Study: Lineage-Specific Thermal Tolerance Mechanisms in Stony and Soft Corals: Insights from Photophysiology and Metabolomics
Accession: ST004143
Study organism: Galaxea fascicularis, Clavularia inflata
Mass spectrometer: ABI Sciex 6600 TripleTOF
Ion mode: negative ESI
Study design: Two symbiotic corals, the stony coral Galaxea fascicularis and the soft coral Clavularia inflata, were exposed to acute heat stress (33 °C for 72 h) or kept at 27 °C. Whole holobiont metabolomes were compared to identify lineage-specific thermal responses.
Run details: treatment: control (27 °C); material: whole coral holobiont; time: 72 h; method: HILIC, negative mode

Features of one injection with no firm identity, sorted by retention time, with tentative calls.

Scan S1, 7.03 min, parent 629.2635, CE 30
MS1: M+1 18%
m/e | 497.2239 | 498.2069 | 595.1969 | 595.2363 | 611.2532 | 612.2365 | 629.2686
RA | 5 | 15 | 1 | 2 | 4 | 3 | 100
Losses from the precursor: NH3 to 612.2365, H2O to 611.2532, C5H8O4 to 497.2239. Tentative formulas, best first: C39H37N2O6- (score 0.37, explains 92%); C31H41N4O8S- (score 0.19, explains 92%). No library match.

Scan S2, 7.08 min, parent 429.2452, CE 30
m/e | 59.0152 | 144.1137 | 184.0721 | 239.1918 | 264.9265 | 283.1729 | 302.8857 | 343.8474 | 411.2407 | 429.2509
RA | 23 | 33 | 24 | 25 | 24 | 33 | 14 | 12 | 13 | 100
Fragments with one fitting formula: 59.0152 C2H3O2-. No confident formula. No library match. The spectrum may be mixed.

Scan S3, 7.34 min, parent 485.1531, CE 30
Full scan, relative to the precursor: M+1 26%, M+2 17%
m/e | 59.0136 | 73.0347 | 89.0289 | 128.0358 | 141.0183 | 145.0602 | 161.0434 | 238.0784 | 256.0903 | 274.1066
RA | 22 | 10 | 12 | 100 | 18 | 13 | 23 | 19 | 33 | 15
Fragments with one fitting formula: 145.0602 C5H9N2O3-, 59.0136 C2H3O2-. No confident formula. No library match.
